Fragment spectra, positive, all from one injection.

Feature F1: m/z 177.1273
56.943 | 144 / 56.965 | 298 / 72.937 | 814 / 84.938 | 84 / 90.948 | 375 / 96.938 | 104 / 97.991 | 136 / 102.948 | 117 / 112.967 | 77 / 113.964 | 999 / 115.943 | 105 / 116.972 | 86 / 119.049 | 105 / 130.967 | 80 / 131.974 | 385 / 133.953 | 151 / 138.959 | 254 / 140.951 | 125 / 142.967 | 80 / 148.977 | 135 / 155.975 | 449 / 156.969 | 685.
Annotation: Ion formula probably C12H17O+. Much of the strong signal is not assigned to this ion. RT = 619 s

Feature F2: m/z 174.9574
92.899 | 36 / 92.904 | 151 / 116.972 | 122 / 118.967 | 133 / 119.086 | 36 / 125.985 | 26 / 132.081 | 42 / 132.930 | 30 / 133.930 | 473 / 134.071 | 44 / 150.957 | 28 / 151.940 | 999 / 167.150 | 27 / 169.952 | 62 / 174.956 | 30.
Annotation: Reads as inorganic or metal-containing ion. RT = 842 s

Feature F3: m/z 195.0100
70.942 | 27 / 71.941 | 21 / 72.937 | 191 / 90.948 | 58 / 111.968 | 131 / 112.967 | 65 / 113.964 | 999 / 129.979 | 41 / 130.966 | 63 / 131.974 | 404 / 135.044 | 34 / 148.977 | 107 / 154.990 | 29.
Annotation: Reads as inorganic or metal-containing ion. RT = 630 s

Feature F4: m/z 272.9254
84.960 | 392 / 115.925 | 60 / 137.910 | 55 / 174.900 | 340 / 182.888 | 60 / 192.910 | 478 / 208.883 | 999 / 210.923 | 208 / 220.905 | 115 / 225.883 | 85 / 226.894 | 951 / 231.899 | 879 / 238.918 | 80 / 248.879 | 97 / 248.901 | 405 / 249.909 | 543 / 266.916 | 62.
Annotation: Reads as inorganic or metal-containing ion. RT = 849 s

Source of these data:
Mass spectrometer: Q Exactive
This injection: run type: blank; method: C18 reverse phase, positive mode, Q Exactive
Data set: ONR Primary - Stool
Keywords: sleep, GNPS, ONR, Stool, Metabolomics
MassIVE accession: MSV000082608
